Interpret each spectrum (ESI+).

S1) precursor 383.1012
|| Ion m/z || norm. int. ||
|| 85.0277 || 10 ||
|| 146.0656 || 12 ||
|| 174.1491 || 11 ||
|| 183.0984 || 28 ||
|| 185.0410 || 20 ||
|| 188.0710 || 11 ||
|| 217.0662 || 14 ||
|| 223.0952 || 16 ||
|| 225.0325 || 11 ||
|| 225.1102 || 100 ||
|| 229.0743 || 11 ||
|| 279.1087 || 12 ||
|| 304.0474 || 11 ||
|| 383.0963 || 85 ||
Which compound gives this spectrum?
By mass alone: 174.1491 C9H20NO2+, 85.0277 C4H5O2+. RT = 1.0 min

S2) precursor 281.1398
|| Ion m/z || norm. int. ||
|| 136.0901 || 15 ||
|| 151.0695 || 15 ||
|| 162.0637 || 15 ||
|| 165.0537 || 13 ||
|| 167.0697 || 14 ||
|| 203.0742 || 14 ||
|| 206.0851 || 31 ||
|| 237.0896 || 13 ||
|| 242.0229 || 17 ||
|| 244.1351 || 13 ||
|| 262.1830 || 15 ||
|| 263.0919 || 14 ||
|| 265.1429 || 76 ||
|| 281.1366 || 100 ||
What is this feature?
Best ion formula, uncertain: C15H21O5+. A better scan would help confirm this. Much of the strong signal is not assigned to this ion. RT = 2.1 min

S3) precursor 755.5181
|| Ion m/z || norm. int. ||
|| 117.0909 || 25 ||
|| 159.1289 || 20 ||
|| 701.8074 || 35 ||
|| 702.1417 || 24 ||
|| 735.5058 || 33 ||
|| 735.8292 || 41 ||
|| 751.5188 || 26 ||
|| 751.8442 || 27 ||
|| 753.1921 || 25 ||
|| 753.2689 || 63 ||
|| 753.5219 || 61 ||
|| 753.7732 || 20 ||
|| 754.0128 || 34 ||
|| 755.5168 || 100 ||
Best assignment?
By mass alone: 117.0909 C6H13O2+. RT = 9.9 min

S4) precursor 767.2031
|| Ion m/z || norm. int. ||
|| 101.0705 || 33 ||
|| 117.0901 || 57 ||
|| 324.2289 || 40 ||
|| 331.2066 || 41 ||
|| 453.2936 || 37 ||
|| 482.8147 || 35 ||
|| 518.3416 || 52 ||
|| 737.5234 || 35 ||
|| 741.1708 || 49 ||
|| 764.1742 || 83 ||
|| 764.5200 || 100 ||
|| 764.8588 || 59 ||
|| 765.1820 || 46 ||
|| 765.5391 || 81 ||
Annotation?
By mass alone: 101.0705 C4H9N2O+. RT = 10.3 min
